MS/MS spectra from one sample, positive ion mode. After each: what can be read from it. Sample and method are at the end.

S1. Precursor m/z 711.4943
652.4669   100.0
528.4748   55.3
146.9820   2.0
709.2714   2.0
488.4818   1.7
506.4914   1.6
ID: Ion formula probably C42H67N2O7+. This ion alone may not settle the call. (p = 0.82). Eluted at 324 s.
Peak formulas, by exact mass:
  652.4669 C41H64O6+•

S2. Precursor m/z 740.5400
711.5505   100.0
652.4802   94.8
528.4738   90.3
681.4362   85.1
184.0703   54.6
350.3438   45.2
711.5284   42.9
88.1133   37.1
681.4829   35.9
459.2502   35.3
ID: Low-mass fragments fit 88.1133 C5H14N+. Eluted at 325 s.

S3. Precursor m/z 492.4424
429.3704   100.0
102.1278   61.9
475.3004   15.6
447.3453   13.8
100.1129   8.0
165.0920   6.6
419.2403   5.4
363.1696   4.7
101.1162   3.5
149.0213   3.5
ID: Ion formula probably C31H58NO3+. (p = 0.78). Eluted at 327 s.
Peak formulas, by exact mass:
  165.0920 C10H13O2+
  429.3704 C29H49O2+ (C2H9NO lost)

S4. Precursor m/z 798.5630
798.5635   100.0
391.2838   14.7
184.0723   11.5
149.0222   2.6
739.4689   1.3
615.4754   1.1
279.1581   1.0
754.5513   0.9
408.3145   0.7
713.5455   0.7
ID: Probably PC 36:4;O, C44H80NO9P, as [M+H]+. (p = 0.74). Eluted at 328 s.
Peak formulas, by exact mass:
  184.0723 C5H15NO4P+
  279.1581 C16H23O4+
  391.2838 C24H39O4+
  713.5455 C41H78O7P+ (C3H3NO2 lost)
  798.5635 C44H81NO9P+ (precursor)

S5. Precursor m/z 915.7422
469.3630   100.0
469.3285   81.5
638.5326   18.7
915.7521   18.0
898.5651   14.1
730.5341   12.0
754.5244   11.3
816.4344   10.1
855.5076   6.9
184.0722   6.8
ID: Ion formula probably C58H100NaO6+. A better scan would help confirm this. (p = 0.71). Eluted at 329 s.
Peak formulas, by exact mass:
  469.3630 C29H50NaO3+
  915.7521 C58H100NaO6+ (precursor)

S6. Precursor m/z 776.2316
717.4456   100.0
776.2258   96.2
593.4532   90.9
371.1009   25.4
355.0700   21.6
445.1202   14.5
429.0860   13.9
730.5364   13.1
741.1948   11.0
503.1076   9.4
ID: Likely siloxane background ion. A better scan would help confirm this. (p = 0.93). Eluted at 331 s.

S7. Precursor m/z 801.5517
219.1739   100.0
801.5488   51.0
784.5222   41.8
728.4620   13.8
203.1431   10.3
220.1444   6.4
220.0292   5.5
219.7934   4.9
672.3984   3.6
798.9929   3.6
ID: Tentatively Irganox 3114, CC(C)(C)c1cc(Cn2c(=O)n(Cc3cc(C(C)(C)C)c(O)c(C(C)(C)C)c3)c(=O)n(Cc3cc(C(C)(C)C)c(O)c(C(C)(C)C)c3)c2=O)cc(C(C)(C)C)c1O (C48H69N3O6, [M+NH4]+). Likely class: Benzene and substituted derivatives. (p = 0.66). Eluted at 335 s.
Peak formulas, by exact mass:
  203.1431 C14H19O+
  219.1739 C15H23O+
  220.1444 C12H18N3O+
  728.4620 C44H62N3O6+ (C4H11N lost)
  784.5222 C48H70N3O6+ (NH3 lost)
  801.5488 C48H73N4O6+ (precursor)
Ranked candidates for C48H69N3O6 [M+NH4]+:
  66% Irganox 3114, CC(C)(C)c1cc(Cn2c(=O)n(Cc3cc(C(C)(C)C)c(O)c(C(C)(C)C)c3)c(=O)n(Cc3cc(C(C)(C)C)c(O)c(C(C)(C)C)c3)c2=O)cc(C(C)(C)C)c1O
  34% none of these

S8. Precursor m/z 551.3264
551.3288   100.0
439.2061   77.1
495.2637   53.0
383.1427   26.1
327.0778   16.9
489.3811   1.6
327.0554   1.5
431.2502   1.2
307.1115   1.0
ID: Tentatively bis(2,4-ditert-butylphenyl) phenyl phosphate, CC(C)(C)c1ccc(OP(=O)(Oc2ccccc2)Oc2ccc(C(C)(C)C)cc2C(C)(C)C)c(C(C)(C)C)c1 (C34H47O4P, [M+H]+). (p = 0.55). Eluted at 337 s.
Peak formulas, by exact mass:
  327.0778 C18H16O4P+
  383.1427 C22H24O4P+ (C12H24 lost)
  439.2061 C26H32O4P+ (C8H16 lost)
  495.2637 C30H40O4P+ (C4H8 lost)
  551.3288 C34H48O4P+ (precursor)
Ranked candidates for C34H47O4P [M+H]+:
  55% bis(2,4-ditert-butylphenyl) phenyl phosphate, CC(C)(C)c1ccc(OP(=O)(Oc2ccccc2)Oc2ccc(C(C)(C)C)cc2C(C)(C)C)c(C(C)(C)C)c1
  45% none of these

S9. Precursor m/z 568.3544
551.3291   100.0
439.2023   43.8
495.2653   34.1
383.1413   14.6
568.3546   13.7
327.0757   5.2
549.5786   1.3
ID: Likely formula C34H47O4P ([M+NH4]+, ion C34H51NO4P+). (p = 0.90). Eluted at 337 s.
Peak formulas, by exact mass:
  383.1413 C22H24O4P+ (C12H27N lost)
  439.2023 C26H32O4P+ (C8H19N lost)
  495.2653 C30H40O4P+ (C4H11N lost)
  551.3291 C34H48O4P+ (NH3 lost)
  568.3546 C34H51NO4P+ (precursor)
Ranked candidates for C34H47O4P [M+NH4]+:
  22% bis(2,4-ditert-butylphenyl) phenyl phosphate, CC(C)(C)c1ccc(OP(=O)(Oc2ccccc2)Oc2ccc(C(C)(C)C)cc2C(C)(C)C)c(C(C)(C)C)c1
  12% CC(C)(C)c1ccc(OP(=O)(Oc2ccc(C(C)(C)C)cc2)Oc2ccc(C(C)(C)C)cc2C(C)(C)C)cc1 (in silico)
  66% none of these

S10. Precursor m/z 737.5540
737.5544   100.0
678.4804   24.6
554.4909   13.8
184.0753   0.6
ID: Probably SM 35:2;O2, C40H79N2O6P, as [M+Na]+. (p = 0.82). Eluted at 338 s.
Peak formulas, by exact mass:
  678.4804 C37H70NNaO6P+ (C3H9N lost)
  737.5544 C40H79N2NaO6P+ (precursor)

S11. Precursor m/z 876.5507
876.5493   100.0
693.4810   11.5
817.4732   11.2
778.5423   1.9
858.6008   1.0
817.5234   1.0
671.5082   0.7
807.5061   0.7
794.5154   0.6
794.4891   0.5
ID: Likely formula C50H80NO8P ([M+Na]+, ion C50H80NNaO8P+). Likely class: Glycerophospholipids. A better scan would help confirm this. (p = 0.84). Eluted at 338 s.
Peak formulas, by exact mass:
  817.4732 C47H71NaO8P+ (C3H9N lost)
  876.5493 C50H80NNaO8P+ (precursor)

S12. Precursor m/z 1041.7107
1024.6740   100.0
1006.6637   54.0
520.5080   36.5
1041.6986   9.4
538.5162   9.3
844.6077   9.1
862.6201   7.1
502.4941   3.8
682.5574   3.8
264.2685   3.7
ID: Likely formula C52H97NO18 ([M+NH4]+, ion C52H101N2O18+). (p = 0.98). Eluted at 339 s.
Peak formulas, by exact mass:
  862.6201 C46H88NO13+ (C6H13NO5 lost)
  1006.6637 C52H96NO17+ (H2O + NH3 lost)
  1024.6740 C52H98NO18+ (NH3 lost)
  1041.6986 C52H101N2O18+ (precursor)
Ranked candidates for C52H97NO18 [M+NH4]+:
  30% CCCCCCCCCCCCCC=CC(O)C(COC1OC(CO)C(OC2OC(CO)C(OC3OC(CO)C(O)C(O)C3O)C(O)C2O)C(O)C1O)NC(=O)CCCCCCCCCCCCCCC
  9% iGb3Cer d18:0/16:1, CCCCCCCCCC=CCCCCC(=O)NC(COC1OC(CO)C(OC2OC(CO)C(O)C(OC3OC(CO)C(O)C(O)C3O)C2O)C(O)C1O)C(O)CCCCCCCCCCCCCCC
  6% CCCCCCCCCCCCCC=CC(O)C(COC1OC(COC2OC(COC3OC(CO)C(O)C(O)C3O)C(O)C(O)C2O)C(O)C(O)C1O)NC(=O)CCCCCCCCCCCCCCC
  3% CCCCCCCCCCC=CCCCCCCCCCCCC(=O)NC(COC1OC(CO)C(OC2OC(CO)C(OC3OC(CO)C(O)C(O)C3O)C(O)C2O)C(O)C1O)C(O)CCCCCCC
  52% none of these

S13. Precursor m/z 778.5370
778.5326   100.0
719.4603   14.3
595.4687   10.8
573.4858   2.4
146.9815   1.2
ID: Ion formula probably C42H78NNaO8P+. (p = 0.51). Eluted at 343 s.
Peak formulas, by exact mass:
  146.9815 C2H5NaO4P+
  719.4603 C39H69NaO8P+ (C3H9N lost)
  778.5326 C42H78NNaO8P+ (precursor)

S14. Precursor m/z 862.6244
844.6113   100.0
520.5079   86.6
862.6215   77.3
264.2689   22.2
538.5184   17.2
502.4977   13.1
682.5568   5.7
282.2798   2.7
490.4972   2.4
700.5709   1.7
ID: Tentatively the lipid Hex2Cer 34:1;O2 (C46H87NO13, [M+H]+). (p = 0.67). Eluted at 352 s.
Peak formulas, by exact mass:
  264.2689 C18H34N+
  502.4977 C34H64NO+
  520.5079 C34H66NO2+
  538.5184 C34H68NO3+
  844.6113 C46H86NO12+ (H2O lost)
  862.6215 C46H88NO13+ (precursor)

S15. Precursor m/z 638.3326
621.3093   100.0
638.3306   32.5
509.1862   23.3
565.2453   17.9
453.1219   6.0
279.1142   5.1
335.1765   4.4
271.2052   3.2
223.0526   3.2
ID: Ion formula probably C33H54NO7P2+. (p = 0.59). Eluted at 357 s.
Peak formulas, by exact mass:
  453.1219 C21H27O7P2+ (C12H27N lost)
  509.1862 C25H35O7P2+ (C8H19N lost)
  565.2453 C29H43O7P2+ (C4H11N lost)
  621.3093 C33H51O7P2+ (NH3 lost)
  638.3306 C33H54NO7P2+ (precursor)
Ranked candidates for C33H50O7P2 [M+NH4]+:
  39% CC(C)(C)c1ccc(OP2OCC3(CO2)COP(=O)(Oc2ccc(C(C)(C)C)cc2C(C)(C)C)OC3)c(C(C)(C)C)c1
  61% none of these

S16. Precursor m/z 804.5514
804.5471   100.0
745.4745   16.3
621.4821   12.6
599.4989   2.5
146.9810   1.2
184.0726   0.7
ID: Likely formula C44H80NO8P ([M+Na]+, ion C44H80NNaO8P+). Likely class: Glycerophospholipids. (p = 0.74). Eluted at 359 s.
Peak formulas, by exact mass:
  146.9810 C2H5NaO4P+
  745.4745 C41H71NaO8P+ (C3H9N lost)
  804.5471 C44H80NNaO8P+ (precursor)

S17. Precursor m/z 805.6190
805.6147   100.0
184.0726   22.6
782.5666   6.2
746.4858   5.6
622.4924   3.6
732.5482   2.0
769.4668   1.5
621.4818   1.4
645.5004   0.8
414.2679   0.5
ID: Ion formula probably C45H87N2NaO6P+. This ion alone may not settle the call. (p = 0.53). Eluted at 362 s.

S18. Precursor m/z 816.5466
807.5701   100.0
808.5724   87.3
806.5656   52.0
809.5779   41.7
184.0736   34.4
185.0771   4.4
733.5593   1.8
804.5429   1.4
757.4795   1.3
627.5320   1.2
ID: Ion formula probably C45H80NNaO8P+. A better scan would help confirm this. Some main peaks are unassigned, so the spectrum may be mixed. Eluted at 362 s.

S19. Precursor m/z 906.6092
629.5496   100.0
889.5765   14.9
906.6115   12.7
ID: Likely formula C47H85O13P ([M+NH4]+, ion C47H89NO13P+). A better scan would help confirm this. (p = 0.82). Eluted at 370 s.
Peak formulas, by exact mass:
  629.5496 C41H73O4+
  889.5765 C47H86O13P+ (NH3 lost)
  906.6115 C47H89NO13P+ (precursor)

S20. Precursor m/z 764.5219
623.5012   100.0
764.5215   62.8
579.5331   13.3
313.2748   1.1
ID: The ion is C43H75NO8P+. Eluted at 373 s.

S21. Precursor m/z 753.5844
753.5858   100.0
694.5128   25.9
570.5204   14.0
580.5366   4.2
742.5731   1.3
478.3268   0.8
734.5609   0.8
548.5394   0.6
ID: Likely formula C41H83N2O6P ([M+Na]+, ion C41H83N2NaO6P+). Likely class: Sphingolipids. (p = 0.86). Eluted at 391 s.
Peak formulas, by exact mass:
  694.5128 C38H74NNaO6P+ (C3H9N lost)
  753.5858 C41H83N2NaO6P+ (precursor)

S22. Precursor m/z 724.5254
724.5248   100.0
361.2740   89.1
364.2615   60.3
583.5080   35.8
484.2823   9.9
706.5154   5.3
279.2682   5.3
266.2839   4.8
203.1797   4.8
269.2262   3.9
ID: Tentatively the lipid PE O-36:5 (C41H74NO7P, [M+H]+). (p = 0.59). Eluted at 396 s.
Peak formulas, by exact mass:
  203.1797 C15H23+
  266.2839 C18H36N+
  269.2262 C20H29+
  279.2682 C19H35O+
  361.2740 C23H37O3+
  484.2823 C25H43NO6P+
  583.5080 C39H67O3+ (C2H8NO4P lost)
  706.5154 C41H73NO6P+ (H2O lost)
  724.5248 C41H75NO7P+ (precursor)

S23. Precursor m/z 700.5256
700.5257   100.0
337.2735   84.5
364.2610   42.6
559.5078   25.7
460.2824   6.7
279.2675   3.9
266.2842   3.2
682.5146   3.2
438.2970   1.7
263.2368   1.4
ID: Tentatively the lipid PE O-34:3 (C39H74NO7P, [M+H]+). (p = 0.58). Eluted at 401 s.
Peak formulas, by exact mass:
  279.2675 C19H35O+
  337.2735 C21H37O3+
  364.2610 C18H39NO4P+
  460.2824 C23H43NO6P+
  559.5078 C37H67O3+ (C2H8NO4P lost)
  700.5257 C39H75NO7P+ (precursor)

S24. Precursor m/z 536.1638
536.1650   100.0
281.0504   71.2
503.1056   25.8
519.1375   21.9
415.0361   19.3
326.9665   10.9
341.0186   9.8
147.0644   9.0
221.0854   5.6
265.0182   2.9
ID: Likely siloxane background ion. (p = 0.95). Eluted at 411 s.

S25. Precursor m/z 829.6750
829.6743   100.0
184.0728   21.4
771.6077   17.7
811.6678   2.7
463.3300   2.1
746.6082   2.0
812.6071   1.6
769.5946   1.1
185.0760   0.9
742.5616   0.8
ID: Ion formula probably C47H94N2O7P+. (p = 0.65). Eluted at 422 s.
Peak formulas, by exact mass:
  184.0728 C5H15NO4P+
  463.3300 C23H48N2O5P+
  746.6082 C42H85NO7P+ (C5H9N lost)
  811.6678 C47H92N2O6P+ (H2O lost)
  829.6743 C47H94N2O7P+ (precursor)

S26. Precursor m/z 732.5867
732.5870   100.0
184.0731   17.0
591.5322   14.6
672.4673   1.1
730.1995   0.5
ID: Probably PC O-33:1, C41H82NO7P, as [M+H]+. A better scan would help confirm this. (p = 0.76). Eluted at 424 s.
Peak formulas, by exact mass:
  184.0731 C5H15NO4P+
  591.5322 C38H71O4+ (C3H12NO3P lost)
  732.5870 C41H83NO7P+ (precursor)

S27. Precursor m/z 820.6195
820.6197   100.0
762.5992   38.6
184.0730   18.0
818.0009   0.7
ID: Ion formula probably C48H87NO7P+. A better scan would help confirm this. Eluted at 425 s.

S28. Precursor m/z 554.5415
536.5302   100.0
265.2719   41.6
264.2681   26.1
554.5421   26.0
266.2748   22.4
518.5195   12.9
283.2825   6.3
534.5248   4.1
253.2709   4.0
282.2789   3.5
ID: Ion formula probably C35H70NO3+. What was isolated is the M+2 isotope of that ion. Eluted at 426 s.

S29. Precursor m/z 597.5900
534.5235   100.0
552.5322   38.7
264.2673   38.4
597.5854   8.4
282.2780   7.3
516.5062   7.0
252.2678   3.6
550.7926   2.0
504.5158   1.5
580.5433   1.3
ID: Probably Cer 37:1;O2, C37H73NO3, as [M+NH4]+. (p = 0.81). Eluted at 426 s.
Peak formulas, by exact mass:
  264.2673 C18H34N+
  282.2780 C18H36NO+
  534.5235 C35H68NO2+ (C2H9NO lost)
  552.5322 C35H70NO3+ (C2H7N lost)

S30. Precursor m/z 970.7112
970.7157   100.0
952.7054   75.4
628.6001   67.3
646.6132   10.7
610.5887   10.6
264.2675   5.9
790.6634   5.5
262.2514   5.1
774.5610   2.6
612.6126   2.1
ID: Tentatively the lipid Hex2Cer 42:3;O2 (C54H99NO13, [M+H]+). (p = 0.58). Eluted at 436 s.
Peak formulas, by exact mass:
  262.2514 C18H32N+
  264.2675 C18H34N+
  646.6132 C42H80NO3+
  952.7054 C54H98NO12+ (H2O lost)
  970.7157 C54H100NO13+ (precursor)

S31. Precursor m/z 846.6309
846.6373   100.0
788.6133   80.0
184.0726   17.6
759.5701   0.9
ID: Likely formula C50H88NO7P ([M+H]+, ion C50H89NO7P+). (p = 0.75). Eluted at 438 s.
Peak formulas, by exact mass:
  184.0726 C5H15NO4P+
  788.6133 C48H85O6P+•
  846.6373 C50H89NO7P+ (precursor)

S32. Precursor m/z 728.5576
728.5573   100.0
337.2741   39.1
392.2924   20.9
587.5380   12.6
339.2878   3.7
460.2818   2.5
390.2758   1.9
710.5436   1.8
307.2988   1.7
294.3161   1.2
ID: Tentatively the lipid PE O-36:3 (C41H78NO7P, [M+H]+). (p = 0.52). Eluted at 439 s.
Peak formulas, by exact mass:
  307.2988 C21H39O+
  337.2741 C21H37O3+
  339.2878 C21H39O3+
  390.2758 C20H41NO4P+
  460.2818 C23H43NO6P+
  587.5380 C39H71O3+ (C2H8NO4P lost)
  728.5573 C41H79NO7P+ (precursor)

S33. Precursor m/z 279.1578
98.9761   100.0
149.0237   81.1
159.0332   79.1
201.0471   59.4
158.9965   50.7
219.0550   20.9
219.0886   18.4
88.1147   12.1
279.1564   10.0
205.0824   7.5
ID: Reads as calcium adduct ion (CaC10H27N2O4+). (p = 0.73). Eluted at 446 s.

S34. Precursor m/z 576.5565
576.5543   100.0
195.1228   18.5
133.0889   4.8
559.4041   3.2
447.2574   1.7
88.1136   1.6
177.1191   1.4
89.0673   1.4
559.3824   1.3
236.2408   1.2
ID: Ion formula probably C34H74NO5+. A better scan would help confirm this. (p = 0.73). Eluted at 446 s.
Peak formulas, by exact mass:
  195.1228 C8H19O5+
  576.5543 C34H74NO5+ (precursor)
Ranked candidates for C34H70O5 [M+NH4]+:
  10% CCCCCCCCCCCCCCCCCCCCCCCCCCOCCOCCOCCOCCO (in silico)
  4% CCCCCCCCCCCCCOCCOCCOCCOCCOCCCCCCCCCCCCC
  86% none of these

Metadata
Source: Homo sapiens
Study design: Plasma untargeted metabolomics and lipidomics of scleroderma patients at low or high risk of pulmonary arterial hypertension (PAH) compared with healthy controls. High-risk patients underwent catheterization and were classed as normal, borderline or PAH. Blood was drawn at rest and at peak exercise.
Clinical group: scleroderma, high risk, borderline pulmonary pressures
Material: plasma
Method: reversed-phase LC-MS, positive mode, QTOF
Treatment: rest
Data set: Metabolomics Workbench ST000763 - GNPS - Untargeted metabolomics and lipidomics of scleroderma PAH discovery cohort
